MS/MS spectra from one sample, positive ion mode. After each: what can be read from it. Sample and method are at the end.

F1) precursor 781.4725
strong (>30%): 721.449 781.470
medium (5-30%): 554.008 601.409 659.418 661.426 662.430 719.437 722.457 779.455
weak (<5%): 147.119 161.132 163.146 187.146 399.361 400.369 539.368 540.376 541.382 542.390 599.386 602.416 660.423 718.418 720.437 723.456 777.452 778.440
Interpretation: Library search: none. Formula: undetermined. Mass differences fit C2H4O2 to 721.449, C6H12O6 to 601.409. tR 11.7 min.

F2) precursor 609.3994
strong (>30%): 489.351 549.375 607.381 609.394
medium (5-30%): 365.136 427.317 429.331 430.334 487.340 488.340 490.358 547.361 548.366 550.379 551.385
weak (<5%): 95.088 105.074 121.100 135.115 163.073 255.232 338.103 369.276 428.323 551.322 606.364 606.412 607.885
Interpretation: Tentative composition C32H58NaO9+. tR 11.8 min.
Assigned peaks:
  163.073 C8H12NaO2+
  255.232 C16H31O2+
  369.276 C23H38NaO2+
  427.317 C26H44NaO3+ loss of C6H14O6
  429.331 C26H46NaO3+ loss of C6H12O6
  489.351 C28H50NaO5+ loss of C4H8O4
  549.375 C30H54NaO7+ loss of C2H4O2
  551.322 C28H48NaO9+ loss of C4H10
  609.394 C32H58NaO9+ precursor

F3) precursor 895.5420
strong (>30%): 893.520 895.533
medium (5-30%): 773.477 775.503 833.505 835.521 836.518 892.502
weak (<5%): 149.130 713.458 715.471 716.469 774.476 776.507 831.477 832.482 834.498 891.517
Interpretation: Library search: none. Formula: undetermined. Mass differences fit C2H4O2 to 835.521, C6H12O6 to 715.471. tR 11.8 min.

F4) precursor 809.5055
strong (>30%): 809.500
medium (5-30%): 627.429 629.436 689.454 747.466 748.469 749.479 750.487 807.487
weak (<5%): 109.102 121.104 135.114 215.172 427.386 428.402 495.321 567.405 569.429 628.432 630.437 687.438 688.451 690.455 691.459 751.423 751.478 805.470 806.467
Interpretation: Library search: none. Formula: undetermined. Mass differences fit C2H4O2 to 749.479, C6H12O6 to 629.436. By mass alone: 109.102 C8H13+. tR 11.8 min.

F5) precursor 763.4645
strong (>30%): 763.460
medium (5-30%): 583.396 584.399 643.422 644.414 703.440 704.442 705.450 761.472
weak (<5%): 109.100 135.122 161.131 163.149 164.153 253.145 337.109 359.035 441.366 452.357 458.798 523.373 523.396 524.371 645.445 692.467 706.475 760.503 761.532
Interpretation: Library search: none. Formula: undetermined. Mass differences fit C2H4O2 to 703.440, C6H12O6 to 583.396. By mass alone: 163.149 C12H19+. tR 12.3 min.

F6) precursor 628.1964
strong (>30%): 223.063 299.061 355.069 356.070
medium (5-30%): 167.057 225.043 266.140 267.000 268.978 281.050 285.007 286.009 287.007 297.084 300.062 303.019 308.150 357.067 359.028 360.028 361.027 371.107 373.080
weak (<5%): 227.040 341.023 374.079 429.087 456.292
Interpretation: Likely siloxane background ion. tR 12.4 min.

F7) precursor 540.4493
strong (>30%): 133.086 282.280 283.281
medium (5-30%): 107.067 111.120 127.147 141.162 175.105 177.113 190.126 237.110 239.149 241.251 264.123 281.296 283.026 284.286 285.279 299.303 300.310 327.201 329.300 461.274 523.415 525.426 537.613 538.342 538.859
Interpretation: Tentative composition C28H62NO8+. tR 12.5 min.
Assigned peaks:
  127.147 C9H19+
  141.162 C10H21+
  239.149 C10H23O6+
  241.251 C16H33O+
  282.280 C18H36NO+
  285.279 C18H37O2+
  327.201 C14H31O8+
  523.415 C28H59O8+ loss of NH3

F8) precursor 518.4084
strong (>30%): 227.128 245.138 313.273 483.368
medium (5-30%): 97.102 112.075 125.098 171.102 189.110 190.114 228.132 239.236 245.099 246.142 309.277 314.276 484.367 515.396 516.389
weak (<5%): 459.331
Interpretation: Tentative composition C28H56NO7+. tR 12.7 min.
Assigned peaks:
  97.102 C7H13+
  125.098 C8H13O+
  171.102 C9H15O3+
  189.110 C9H17O4+
  227.128 C12H19O4+
  239.236 C16H31O+
  245.138 C12H21O5+
  309.277 C20H37O2+
  313.273 C19H37O3+
  459.331 C25H47O7+ loss of C3H9N
  483.368 C28H51O6+ loss of H2O + NH3
  484.367 C27H50NO6+ loss of CH6O

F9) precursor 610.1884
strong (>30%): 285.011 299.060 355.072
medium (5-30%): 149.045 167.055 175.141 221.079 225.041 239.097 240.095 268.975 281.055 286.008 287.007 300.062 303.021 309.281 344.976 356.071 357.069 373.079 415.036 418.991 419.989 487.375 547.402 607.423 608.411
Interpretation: Likely siloxane background ion. tR 12.8 min.

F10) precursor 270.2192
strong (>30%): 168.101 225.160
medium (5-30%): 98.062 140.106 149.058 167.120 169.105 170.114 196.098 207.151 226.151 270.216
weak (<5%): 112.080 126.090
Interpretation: Tentative composition C14H28N3O2+. This scan alone may not settle the call. tR 12.8 min.
Assigned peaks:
  98.062 C5H8NO+ loss of C9H20N2O
  126.090 C7H12NO+ loss of C7H16N2O
  140.106 C8H14NO+ loss of C6H14N2O
  168.101 C9H14NO2+ loss of C5H14N2
  207.151 C12H19N2O+ loss of C2H9NO
  225.160 C12H21N2O2+ loss of C2H7N
  270.216 C14H28N3O2+ precursor

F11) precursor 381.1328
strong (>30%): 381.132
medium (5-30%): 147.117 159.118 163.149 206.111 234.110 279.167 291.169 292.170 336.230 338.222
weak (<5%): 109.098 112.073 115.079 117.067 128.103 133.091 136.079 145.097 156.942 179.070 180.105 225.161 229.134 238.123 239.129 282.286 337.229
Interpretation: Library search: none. Formula: undetermined. By mass alone: 163.149 C12H19+. tR 12.9 min.

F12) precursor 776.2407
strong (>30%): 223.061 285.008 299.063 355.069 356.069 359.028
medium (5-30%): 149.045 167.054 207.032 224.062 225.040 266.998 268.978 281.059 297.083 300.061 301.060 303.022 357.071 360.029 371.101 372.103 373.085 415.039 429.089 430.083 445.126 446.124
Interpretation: Likely siloxane background ion. tR 13.2 min.

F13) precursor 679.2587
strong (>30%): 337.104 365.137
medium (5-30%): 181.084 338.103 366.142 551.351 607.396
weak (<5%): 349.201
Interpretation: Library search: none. Formula: undetermined. tR 13.9 min.

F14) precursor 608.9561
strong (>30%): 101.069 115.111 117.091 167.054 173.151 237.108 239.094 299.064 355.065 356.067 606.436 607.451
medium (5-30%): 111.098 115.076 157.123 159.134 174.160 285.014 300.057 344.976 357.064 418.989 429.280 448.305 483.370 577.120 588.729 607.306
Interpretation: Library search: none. Formula: undetermined. By mass alone: 174.160 C8H20N3O+, 101.069 C4H9N2O+. tR 14.0 min.

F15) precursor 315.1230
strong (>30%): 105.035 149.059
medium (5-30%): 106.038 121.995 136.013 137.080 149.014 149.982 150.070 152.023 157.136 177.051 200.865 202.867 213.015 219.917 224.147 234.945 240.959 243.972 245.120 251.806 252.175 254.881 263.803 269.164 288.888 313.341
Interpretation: Likely Diethylene glycol dibenzoate, O=C(OCCOCCOC(=O)c1ccccc1)c1ccccc1 or a close isomer (C18H18O5, [M+H]+). Class: Benzene and substituted derivatives. tR 14.7 min.
Assigned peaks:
  105.035 C7H5O+
  149.059 C9H9O2+ loss of C9H10O3
Candidates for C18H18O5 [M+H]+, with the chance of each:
  Diethylene glycol dibenzoate, O=C(OCCOCCOC(=O)c1ccccc1)c1ccccc1 0.43
  2-[2-(2-benzoyloxyethoxy)ethyl]benzoic acid, O=C(OCCOCCc1ccccc1C(=O)O)c1ccccc1 0.06
  other 0.51

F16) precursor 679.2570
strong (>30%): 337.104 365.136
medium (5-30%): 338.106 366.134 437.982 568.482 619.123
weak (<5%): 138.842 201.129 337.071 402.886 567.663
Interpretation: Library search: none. Tentative formulas, best first: C40H39O10+ (score 0.14, explains 66%). tR 15.1 min.

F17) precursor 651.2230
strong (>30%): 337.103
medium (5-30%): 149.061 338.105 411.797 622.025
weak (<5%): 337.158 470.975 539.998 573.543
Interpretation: [2M+Na]+ of C18H18O5, probably Diethylene glycol dibenzoate, O=C(OCCOCCOC(=O)c1ccccc1)c1ccccc1. Class: Benzene and substituted derivatives. Another ion of the same compound would help confirm this. tR 16.7 min.
Assigned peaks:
  149.061 C9H9O2+

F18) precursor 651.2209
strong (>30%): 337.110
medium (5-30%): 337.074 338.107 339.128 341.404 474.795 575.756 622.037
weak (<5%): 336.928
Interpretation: Tentative composition C36H36NaO10+. tR 17.3 min.
Assigned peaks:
  337.074 C19H13O6+

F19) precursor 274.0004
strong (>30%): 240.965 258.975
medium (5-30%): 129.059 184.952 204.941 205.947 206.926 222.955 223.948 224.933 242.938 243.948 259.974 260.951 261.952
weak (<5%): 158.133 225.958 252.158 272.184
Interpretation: Likely inorganic or metal-containing ion. tR 18.0 min.

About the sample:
Species named by the depositors: Colostethus panamansis
Mass spectrometer: maXis
Study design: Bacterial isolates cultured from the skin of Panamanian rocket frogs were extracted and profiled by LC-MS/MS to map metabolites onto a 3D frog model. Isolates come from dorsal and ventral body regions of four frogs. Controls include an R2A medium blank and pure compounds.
Run details: setting: ventral skin; medium: R2A broth; extract: ethyl acetate
Study: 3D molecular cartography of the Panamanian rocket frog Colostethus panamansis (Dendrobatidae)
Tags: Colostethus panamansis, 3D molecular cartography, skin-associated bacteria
